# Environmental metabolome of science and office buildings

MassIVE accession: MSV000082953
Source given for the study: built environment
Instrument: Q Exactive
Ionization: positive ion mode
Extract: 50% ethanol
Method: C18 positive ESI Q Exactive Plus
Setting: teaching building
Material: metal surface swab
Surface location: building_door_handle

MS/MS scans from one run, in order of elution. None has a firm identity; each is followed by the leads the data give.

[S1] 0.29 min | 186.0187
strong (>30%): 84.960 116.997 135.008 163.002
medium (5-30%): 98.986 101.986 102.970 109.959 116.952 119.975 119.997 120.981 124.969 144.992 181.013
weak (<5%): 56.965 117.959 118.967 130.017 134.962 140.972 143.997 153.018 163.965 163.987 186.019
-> Likely calcium adduct ion: CaC4H8N3O3+. Confidence 0.75.

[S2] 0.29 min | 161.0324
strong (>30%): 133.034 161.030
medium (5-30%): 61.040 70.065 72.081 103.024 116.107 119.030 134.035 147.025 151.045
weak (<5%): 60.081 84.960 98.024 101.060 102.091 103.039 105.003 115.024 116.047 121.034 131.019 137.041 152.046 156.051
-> Low-mass fragments fit 103.039 C4H7O3+. No formula scored well. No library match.

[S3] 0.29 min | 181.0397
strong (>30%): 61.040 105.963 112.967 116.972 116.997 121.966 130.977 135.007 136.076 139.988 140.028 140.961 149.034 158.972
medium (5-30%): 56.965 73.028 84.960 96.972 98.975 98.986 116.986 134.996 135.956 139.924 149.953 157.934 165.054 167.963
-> Precursor loses C3H9N to 121.966. No formula scored well. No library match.

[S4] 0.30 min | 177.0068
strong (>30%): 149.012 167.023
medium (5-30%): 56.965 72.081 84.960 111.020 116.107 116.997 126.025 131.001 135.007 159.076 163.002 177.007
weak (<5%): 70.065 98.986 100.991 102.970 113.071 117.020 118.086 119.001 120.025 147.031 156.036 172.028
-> Likely calcium adduct ion: CaC4H9O5+. Confidence 0.97.

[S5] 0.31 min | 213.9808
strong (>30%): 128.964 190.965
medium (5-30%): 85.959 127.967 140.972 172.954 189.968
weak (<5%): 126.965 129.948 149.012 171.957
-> Likely inorganic or metal-containing ion. Confidence 0.80.

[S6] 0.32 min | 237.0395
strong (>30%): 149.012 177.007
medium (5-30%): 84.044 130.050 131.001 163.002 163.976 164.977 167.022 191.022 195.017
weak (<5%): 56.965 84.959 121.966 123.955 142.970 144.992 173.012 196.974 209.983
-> Likely metal adduct ion. Confidence 0.74.

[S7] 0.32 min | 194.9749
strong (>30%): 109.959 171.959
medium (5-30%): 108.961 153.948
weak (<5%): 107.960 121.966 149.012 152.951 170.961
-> Likely inorganic or metal-containing ion. Confidence 0.80.

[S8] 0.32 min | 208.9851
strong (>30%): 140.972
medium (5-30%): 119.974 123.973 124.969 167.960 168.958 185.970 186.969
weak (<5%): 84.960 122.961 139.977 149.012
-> Likely inorganic or metal-containing ion. Confidence 0.80.

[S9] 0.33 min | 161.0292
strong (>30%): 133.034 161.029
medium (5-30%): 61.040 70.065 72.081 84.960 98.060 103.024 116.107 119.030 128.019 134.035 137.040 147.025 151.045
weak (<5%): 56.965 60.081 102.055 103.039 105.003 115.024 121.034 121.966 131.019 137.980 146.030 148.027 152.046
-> Likely magnesium adduct ion: MgC4H9O5+. This scan alone may not settle the call. Confidence 0.92.

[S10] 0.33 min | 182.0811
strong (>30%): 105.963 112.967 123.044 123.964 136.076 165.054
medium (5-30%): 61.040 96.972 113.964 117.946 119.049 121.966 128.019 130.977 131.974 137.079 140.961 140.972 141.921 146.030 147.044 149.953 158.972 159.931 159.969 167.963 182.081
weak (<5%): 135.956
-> The ion is C9H12NO3+. This scan alone may not settle the call. Much of the strong signal is not assigned to this ion.

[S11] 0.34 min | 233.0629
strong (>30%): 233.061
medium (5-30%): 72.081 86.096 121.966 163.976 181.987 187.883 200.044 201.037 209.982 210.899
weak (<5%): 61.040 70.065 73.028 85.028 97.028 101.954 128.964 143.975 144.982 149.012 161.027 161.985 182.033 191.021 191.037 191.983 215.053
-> Precursor loses H2O to 215.053, CH4O to 201.037. Low-mass fragments fit 97.028 C5H5O2+, 73.028 C3H5O2+, 70.065 C4H8N+. No formula scored well. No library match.

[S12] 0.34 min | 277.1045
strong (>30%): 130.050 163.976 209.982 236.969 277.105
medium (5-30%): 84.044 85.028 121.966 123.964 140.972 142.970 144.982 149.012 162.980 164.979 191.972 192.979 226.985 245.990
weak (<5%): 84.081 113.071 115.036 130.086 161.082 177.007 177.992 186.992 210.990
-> Ion formula probably C10H22KO6+. This ion alone may not settle the call.

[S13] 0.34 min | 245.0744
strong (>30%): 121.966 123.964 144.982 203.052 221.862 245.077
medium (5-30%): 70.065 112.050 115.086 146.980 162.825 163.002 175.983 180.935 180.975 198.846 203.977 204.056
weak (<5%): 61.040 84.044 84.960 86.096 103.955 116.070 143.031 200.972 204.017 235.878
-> Low-mass fragments fit 116.070 C5H10NO2+, 115.086 C5H11N2O+, 112.050 C4H6N3O+. No formula scored well. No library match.

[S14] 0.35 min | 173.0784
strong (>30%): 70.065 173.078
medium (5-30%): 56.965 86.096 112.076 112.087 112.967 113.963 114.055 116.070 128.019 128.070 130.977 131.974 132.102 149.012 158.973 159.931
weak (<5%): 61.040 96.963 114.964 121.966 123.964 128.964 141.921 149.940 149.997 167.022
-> Low-mass fragments fit 128.070 C6H10NO2+, 116.070 C5H10NO2+, 114.055 C5H8NO2+, 112.087 C5H10N3+, 70.065 C4H8N+. Commonly read as 70.065 (proline immonium), though other structures fit. No formula scored well. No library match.

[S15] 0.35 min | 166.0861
strong (>30%): 120.081 [C8H10N+ phenylalanine immonium]
medium (5-30%): 84.960 121.084 121.966 142.970 166.086 [precursor]
weak (<5%): 100.023 102.970 109.028 131.049
-> [M+H]+ of C9H11NO2, probably Phenylalanine, NC(Cc1ccccc1)C(=O)O. Confidence 0.81.
Structure candidates for C9H11NO2 [M+H]+, most likely first: Phenylalanine, NC(Cc1ccccc1)C(=O)O: 81%; something else: 19%

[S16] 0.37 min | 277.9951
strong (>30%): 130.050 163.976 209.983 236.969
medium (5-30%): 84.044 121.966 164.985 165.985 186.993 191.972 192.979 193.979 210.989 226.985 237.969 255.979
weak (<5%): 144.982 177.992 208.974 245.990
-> Likely inorganic or metal-containing ion. Confidence 0.80.

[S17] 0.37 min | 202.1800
strong (>30%): 102.091 [C5H12NO+] 202.180 [precursor]
medium (5-30%): 62.060 [C2H8NO+]
weak (<5%): 70.065 [C4H8N+] 85.065 [C5H9O+] 86.096 [C5H12N+] 123.117 [C9H15+ (loss of C2H9NO2)] 132.969 142.970 146.117 [C7H16NO2+ (loss of C4H8)] 161.002 161.029 178.974
-> [M+H]+ of C11H23NO2, probably 4-Hydroxy-1-(2-hydroxyethyl)-2,2,6,6-tetramethylpiperidine, CC1(C)CC(O)CC(C)(C)N1CCO. Confidence 0.75.
Structure candidates for C11H23NO2 [M+H]+, most likely first: 4-Hydroxy-1-(2-hydroxyethyl)-2,2,6,6-tetramethylpiperidine, CC1(C)CC(O)CC(C)(C)N1CCO: 75%; 1-(2-hydroxyethyl)-2,2,5,6-tetramethylpiperidin-4-ol, CC1C(O)CC(C)(C)N(CCO)C1C: 4%; 1-(2-hydroxyethyl)-2,2,5,5-tetramethylpiperidin-4-ol, CC1(C)CN(CCO)C(C)(C)CC1O: 4%; something else: 17%

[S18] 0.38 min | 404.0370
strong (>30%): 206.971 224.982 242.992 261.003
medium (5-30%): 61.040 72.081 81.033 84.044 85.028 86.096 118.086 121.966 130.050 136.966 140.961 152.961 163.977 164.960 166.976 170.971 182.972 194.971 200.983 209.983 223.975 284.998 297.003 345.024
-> Likely inorganic or metal-containing ion. Confidence 0.80.

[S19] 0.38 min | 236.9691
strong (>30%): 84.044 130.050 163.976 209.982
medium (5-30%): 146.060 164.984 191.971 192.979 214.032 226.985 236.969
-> Likely iron adduct ion: FeC5H9O7+. Confidence 0.73.
